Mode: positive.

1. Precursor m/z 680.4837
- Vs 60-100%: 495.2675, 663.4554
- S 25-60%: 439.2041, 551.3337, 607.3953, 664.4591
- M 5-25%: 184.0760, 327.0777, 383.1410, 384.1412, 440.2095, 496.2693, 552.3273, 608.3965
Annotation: Tentatively Tris(2,4-di-tert-butylphenyl)phosphate, CC(C)(C)c1ccc(OP(=O)(Oc2ccc(C(C)(C)C)cc2C(C)(C)C)Oc2ccc(C(C)(C)C)cc2C(C)(C)C)c(C(C)(C)C)c1 (C42H63O4P, [M+NH4]+). RT = 12.5 min.
Assigned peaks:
- 184.0760 C12H10NO+
- 383.1410 C22H24O4P+
- 439.2041 C26H32O4P+
- 495.2675 C30H40O4P+ (C12H27N lost)
- 552.3273 C33H47NO4P+ (C9H20 lost)
- 607.3953 C38H56O4P+ (C4H11N lost)
- 663.4554 C42H64O4P+ (NH3 lost)
Chance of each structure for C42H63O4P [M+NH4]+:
- Tris(2,4-di-tert-butylphenyl)phosphate, CC(C)(C)c1ccc(OP(=O)(Oc2ccc(C(C)(C)C)cc2C(C)(C)C)Oc2ccc(C(C)(C)C)cc2C(C)(C)C)c(C(C)(C)C)c1: 56%
- none of these: 44%

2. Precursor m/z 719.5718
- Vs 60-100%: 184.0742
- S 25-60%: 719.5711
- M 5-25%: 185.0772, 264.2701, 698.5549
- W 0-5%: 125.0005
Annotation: C39H80N2O7P+; most likely C39H79N2O7P as [M+H]+. No structure assigned. RT = 12.6 min.
Assigned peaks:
- 125.0005 C2H6O4P+
- 184.0742 C5H15NO4P+
- 264.2701 C18H34N+
- 719.5711 C39H80N2O7P+ (precursor)

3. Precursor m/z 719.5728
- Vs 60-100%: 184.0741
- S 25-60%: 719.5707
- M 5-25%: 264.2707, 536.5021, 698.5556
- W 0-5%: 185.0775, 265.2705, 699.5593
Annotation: C39H80N2O7P+; most likely C39H79N2O7P as [M+H]+. No structure assigned. A better scan would help confirm this. RT = 12.7 min.
Assigned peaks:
- 184.0741 C5H15NO4P+
- 719.5707 C39H80N2O7P+ (precursor)

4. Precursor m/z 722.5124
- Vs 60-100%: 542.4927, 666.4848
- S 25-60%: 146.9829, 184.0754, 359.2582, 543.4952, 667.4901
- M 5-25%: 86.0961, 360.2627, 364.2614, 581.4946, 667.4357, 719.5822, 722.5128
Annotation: Composition C41H73NO7P+; not identified further. RT = 13.0 min

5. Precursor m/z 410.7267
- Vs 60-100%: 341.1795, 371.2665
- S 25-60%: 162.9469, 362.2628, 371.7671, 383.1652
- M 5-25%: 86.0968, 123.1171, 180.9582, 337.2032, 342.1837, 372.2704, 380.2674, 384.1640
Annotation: No confident formula. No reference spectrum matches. RT = 13.4 min

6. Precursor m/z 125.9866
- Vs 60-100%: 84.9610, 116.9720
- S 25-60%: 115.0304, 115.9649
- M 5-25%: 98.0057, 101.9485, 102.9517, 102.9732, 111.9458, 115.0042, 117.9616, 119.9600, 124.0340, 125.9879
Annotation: Reads as inorganic or metal-containing ion. RT = 13.4 min

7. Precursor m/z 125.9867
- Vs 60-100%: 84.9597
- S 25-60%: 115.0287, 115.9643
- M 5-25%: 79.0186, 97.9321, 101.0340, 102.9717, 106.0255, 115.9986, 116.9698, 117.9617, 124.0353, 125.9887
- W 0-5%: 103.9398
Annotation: Reads as inorganic or metal-containing ion. RT = 13.4 min

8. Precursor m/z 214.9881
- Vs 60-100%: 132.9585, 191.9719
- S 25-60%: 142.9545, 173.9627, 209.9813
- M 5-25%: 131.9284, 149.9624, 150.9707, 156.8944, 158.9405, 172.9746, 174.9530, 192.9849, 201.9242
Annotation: Reads as inorganic or metal-containing ion. RT = 13.4 min

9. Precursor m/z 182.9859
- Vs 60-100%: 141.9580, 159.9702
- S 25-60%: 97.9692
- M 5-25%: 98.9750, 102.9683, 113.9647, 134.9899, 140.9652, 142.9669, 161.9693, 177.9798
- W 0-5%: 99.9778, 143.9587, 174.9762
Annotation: Reads as inorganic or metal-containing ion. RT = 13.4 min

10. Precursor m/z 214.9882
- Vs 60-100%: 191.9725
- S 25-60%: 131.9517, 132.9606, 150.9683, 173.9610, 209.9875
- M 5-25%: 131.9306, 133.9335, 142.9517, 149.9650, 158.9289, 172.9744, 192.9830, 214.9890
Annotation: Reads as inorganic or metal-containing ion. RT = 13.4 min

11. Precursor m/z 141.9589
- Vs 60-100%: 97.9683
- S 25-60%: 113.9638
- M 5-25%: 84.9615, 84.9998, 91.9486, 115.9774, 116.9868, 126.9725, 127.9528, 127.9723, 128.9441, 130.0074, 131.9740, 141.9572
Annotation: Reads as inorganic or metal-containing ion. RT = 13.4 min

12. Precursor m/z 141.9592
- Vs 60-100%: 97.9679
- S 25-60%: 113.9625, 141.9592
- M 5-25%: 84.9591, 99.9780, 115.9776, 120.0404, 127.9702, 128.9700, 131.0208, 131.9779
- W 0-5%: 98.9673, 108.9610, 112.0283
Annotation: Reads as inorganic or metal-containing ion. RT = 13.5 min

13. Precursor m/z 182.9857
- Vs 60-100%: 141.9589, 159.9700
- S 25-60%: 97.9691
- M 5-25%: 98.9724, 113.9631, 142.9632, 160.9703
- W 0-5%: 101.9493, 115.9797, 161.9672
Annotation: Reads as inorganic or metal-containing ion. RT = 13.5 min

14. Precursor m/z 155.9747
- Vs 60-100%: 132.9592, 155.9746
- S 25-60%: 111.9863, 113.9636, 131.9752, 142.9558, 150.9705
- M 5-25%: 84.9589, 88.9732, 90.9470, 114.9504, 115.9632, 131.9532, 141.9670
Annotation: Reads as inorganic or metal-containing ion. RT = 13.5 min

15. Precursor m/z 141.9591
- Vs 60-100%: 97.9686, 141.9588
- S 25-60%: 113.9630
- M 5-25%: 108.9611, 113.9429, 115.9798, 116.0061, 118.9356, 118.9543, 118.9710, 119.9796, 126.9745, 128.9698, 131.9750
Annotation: Reads as inorganic or metal-containing ion. RT = 13.5 min

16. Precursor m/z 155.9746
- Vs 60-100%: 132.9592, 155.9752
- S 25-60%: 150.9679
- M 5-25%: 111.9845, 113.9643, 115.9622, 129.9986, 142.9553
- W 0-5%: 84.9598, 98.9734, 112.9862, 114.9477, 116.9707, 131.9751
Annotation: Reads as inorganic or metal-containing ion. RT = 13.5 min

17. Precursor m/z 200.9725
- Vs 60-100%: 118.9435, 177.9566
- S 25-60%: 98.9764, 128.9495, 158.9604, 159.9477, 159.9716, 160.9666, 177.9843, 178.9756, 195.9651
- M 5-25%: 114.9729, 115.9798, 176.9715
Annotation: Reads as inorganic or metal-containing ion. RT = 13.5 min

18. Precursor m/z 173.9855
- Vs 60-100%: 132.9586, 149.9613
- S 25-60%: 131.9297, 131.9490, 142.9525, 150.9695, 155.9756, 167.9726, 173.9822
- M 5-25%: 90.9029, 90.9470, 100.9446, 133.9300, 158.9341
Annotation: Reads as inorganic or metal-containing ion. RT = 13.5 min

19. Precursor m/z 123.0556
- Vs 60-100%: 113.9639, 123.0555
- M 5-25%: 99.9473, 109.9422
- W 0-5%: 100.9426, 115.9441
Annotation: Ion formula probably C6H7N2O+. Much of the strong signal is not assigned to this ion. RT = 13.6 min

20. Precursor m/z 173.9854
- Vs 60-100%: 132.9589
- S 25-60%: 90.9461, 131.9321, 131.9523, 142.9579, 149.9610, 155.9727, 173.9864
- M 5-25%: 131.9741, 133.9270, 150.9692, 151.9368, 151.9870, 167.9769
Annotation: Reads as inorganic or metal-containing ion. RT = 13.6 min

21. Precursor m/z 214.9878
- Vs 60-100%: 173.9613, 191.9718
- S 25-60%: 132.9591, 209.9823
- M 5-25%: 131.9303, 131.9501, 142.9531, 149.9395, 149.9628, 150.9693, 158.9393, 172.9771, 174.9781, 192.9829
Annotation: Reads as inorganic or metal-containing ion. RT = 13.6 min

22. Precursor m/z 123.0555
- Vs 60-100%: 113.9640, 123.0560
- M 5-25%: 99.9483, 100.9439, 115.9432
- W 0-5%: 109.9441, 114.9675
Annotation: Ion formula probably C6H7N2O+. Much of the strong signal is not assigned to this ion. RT = 13.6 min

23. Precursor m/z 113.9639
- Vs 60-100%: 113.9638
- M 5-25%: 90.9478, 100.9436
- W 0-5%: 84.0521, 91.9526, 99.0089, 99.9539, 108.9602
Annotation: Reads as inorganic or metal-containing ion. RT = 13.6 min

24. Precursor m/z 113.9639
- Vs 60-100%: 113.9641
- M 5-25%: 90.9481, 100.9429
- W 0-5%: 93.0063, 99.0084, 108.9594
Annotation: Reads as inorganic or metal-containing ion. RT = 13.6 min

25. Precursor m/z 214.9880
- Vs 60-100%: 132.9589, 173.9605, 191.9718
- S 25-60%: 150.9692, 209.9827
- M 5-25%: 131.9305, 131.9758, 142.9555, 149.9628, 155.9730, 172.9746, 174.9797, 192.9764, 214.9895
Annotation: Reads as inorganic or metal-containing ion. RT = 13.6 min

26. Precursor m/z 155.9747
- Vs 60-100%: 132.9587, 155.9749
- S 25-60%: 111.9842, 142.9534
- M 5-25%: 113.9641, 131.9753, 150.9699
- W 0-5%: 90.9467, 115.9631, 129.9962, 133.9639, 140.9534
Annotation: Reads as inorganic or metal-containing ion. RT = 13.6 min

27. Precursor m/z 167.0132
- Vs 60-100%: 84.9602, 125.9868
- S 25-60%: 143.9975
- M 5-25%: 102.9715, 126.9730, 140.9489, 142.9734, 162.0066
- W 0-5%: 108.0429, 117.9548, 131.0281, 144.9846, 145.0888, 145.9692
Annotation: Reads as inorganic or metal-containing ion. RT = 13.7 min

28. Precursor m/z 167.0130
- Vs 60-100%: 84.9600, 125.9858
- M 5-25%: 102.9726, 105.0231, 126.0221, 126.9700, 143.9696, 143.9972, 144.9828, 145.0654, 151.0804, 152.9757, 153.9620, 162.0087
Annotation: Reads as calcium adduct ion (CaC5H7N2O2+). A better scan would help confirm this. RT = 13.7 min

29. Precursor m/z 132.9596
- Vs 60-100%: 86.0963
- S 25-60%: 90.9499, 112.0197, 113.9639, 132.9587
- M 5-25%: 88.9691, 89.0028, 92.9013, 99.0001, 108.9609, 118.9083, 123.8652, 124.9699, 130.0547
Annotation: Reads as inorganic or metal-containing ion. A better scan would help confirm this. RT = 13.7 min

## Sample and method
Organism or sample type: Mus musculus
Instrument: Bruker impact HD (Q-TOF)
Study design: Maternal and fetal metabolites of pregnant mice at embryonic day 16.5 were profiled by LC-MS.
Sample metadata: time: embryonic day 16.5
Data set: Maternal and fetal metabolites GF/SPF E16.5 (mouse)
